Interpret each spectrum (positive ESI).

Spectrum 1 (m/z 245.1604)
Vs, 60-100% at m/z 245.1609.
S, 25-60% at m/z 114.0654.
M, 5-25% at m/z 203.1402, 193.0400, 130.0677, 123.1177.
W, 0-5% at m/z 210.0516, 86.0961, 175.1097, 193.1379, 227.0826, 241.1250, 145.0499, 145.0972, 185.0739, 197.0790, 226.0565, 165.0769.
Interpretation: Best ion formula, uncertain: C10H21N4O3+. This scan alone may not settle the call. Confidence 0.82. tR 1.9 min.
Fragment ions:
- 245.1609 C10H21N4O3+ (precursor)
- 165.0769 C7H9N4O+ (loss of C3H12O2)
- 145.0972 C6H13N2O2+ (loss of C4H8N2O)
- 114.0654 C4H8N3O+ (loss of C6H13NO2)
- 86.0961 C5H12N+ (loss of C5H9N3O3)

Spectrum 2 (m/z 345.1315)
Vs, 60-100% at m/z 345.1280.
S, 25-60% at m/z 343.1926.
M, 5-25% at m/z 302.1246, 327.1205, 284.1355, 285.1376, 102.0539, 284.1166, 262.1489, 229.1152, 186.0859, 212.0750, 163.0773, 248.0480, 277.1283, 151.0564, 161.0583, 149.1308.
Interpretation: Mass differences fit H2O to 327.1205, HNCO to 302.1246. tR 1.9 min.

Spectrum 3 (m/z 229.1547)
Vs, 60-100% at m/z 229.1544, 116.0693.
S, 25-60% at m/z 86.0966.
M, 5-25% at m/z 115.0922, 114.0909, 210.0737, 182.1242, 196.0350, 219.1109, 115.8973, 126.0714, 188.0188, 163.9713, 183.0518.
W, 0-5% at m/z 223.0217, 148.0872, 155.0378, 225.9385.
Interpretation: Composition C11H21N2O3+; not identified further. This scan alone may not settle the call. tR 1.9 min.

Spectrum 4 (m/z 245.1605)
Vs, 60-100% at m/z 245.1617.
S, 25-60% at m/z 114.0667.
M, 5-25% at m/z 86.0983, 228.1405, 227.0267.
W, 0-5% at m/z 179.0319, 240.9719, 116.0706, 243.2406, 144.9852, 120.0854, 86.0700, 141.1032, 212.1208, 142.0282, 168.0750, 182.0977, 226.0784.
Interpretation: Best ion formula, uncertain: C10H21N4O3+. This scan alone may not settle the call. Confidence 0.82. tR 1.9 min.
Fragment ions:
- 245.1617 C10H21N4O3+ (precursor)
- 114.0667 C4H8N3O+ (loss of C6H13NO2)

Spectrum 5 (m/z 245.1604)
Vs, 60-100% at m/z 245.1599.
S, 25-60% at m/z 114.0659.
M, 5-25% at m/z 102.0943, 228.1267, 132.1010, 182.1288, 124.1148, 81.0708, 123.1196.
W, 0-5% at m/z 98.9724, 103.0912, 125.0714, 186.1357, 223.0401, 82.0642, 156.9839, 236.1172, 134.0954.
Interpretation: Best ion formula, uncertain: C10H21N4O3+. This scan alone may not settle the call. Confidence 0.82. tR 1.9 min.
Fragment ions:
- 245.1599 C10H21N4O3+ (precursor)
- 182.1288 C9H16N3O+ (loss of CH5NO2)
- 134.0954 C9H12N+ (loss of CH9N3O3)
- 132.1010 C6H14NO2+ (loss of C4H7N3O)
- 125.0714 C6H9N2O+ (loss of C4H12N2O2)
- 114.0659 C4H8N3O+ (loss of C6H13NO2)
- 82.0642 C5H8N+ (loss of C5H13N3O3)

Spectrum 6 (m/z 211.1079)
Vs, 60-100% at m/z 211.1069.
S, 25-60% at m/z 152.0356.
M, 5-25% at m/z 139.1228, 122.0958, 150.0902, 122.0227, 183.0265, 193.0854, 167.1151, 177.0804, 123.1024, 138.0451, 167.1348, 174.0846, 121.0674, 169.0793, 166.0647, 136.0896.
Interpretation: Mass differences fit C3H9N to 152.0356. Fragments with one fitting formula: 139.1228 C8H15N2+, 122.0958 C8H12N+. tR 1.9 min.

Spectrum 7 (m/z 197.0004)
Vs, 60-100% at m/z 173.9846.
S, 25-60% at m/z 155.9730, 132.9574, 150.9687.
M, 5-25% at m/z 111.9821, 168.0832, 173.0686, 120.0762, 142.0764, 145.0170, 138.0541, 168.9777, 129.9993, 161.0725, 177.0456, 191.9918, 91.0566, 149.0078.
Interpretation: Reads as inorganic or metal-containing ion. Confidence 0.80. tR 1.9 min.

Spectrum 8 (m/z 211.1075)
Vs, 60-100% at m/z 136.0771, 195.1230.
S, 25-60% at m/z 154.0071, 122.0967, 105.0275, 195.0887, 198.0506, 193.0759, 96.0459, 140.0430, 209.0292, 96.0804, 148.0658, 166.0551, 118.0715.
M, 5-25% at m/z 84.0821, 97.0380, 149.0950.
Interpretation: Fragments with one fitting formula: 122.0967 C8H12N+, 96.0804 C6H10N+. tR 2.0 min.

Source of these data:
Source: Mus musculus
MS platform: Bruker impact HD (Q-TOF)
Preparation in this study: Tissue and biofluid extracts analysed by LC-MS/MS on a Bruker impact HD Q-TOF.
Time: embryonic day 17.5
Study: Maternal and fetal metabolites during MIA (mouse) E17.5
Keywords: Microbiome, pregnancy, fetomaternal
Repository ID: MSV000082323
